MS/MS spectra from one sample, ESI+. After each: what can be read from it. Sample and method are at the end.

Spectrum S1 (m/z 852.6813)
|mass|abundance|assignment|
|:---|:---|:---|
|793.5988|9||
|792.6215|17|C47H87NO6P+ (loss of C3H8O)|
|791.7059|2||
|669.7092|1||
|566.5241|3||
|184.0500|100||
Assignment: Probably PC O-42:4, C50H94NO7P, as [M+H]+. A better scan would help confirm this. Elutes at 23.9 min.

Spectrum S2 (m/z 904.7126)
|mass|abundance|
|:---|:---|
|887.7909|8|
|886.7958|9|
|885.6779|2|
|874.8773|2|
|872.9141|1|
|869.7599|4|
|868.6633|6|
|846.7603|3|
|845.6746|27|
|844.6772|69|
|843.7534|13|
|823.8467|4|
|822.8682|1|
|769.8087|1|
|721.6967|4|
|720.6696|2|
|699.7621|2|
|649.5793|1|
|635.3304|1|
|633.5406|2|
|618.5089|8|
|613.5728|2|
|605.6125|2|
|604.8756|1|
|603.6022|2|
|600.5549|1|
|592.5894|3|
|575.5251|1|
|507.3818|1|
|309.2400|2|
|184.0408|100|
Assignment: Best ion formula, uncertain: C54H99NO7P+. A better scan would help confirm this. Elutes at 23.9 min.

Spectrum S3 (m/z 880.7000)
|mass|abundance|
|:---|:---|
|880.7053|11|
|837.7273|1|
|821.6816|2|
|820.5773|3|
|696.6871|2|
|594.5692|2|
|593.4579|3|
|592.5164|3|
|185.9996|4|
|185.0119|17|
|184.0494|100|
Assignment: Tentatively the lipid PC 44:3 (C52H98NO8P, [M+H-H2O]+). What was isolated is the M+2 isotope of that ion. Elutes at 23.8 min.

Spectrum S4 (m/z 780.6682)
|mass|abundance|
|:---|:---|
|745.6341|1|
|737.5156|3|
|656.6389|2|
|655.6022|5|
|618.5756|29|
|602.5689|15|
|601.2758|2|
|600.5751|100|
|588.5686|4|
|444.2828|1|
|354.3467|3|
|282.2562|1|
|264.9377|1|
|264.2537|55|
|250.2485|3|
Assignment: The ion is C47H90NO7+. A better scan would help confirm this. Elutes at 23.9 min.

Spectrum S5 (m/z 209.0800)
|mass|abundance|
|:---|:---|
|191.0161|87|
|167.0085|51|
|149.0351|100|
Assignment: Likely siloxane background ion. A better scan would help confirm this. Elutes at 24.0 min.

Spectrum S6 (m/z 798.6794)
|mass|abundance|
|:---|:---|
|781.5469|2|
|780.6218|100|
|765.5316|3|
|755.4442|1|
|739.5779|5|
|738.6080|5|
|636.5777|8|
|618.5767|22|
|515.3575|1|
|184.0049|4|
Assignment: The ion is C47H92NO8+. A better scan would help confirm this. Elutes at 24.0 min.

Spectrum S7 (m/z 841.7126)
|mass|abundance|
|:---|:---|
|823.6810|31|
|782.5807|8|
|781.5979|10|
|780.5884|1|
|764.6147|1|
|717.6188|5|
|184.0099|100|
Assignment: The ion is C49H98N2O6P+. A better scan would help confirm this. Elutes at 24.1 min.

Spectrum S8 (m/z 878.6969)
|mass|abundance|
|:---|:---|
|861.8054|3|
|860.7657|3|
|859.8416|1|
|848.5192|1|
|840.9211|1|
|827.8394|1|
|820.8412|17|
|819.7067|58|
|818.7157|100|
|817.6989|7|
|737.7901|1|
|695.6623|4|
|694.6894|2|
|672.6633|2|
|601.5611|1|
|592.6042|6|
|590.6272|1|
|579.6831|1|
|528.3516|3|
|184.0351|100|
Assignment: Best ion formula, uncertain: C52H97NO7P+. A better scan would help confirm this. Elutes at 24.0 min.

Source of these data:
Source: Homo sapiens
Instrument: LTQ Velos ETD
Method: LC-MS/MS lipidomics, positive mode
Clinical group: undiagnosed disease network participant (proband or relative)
Material: blood plasma
Project: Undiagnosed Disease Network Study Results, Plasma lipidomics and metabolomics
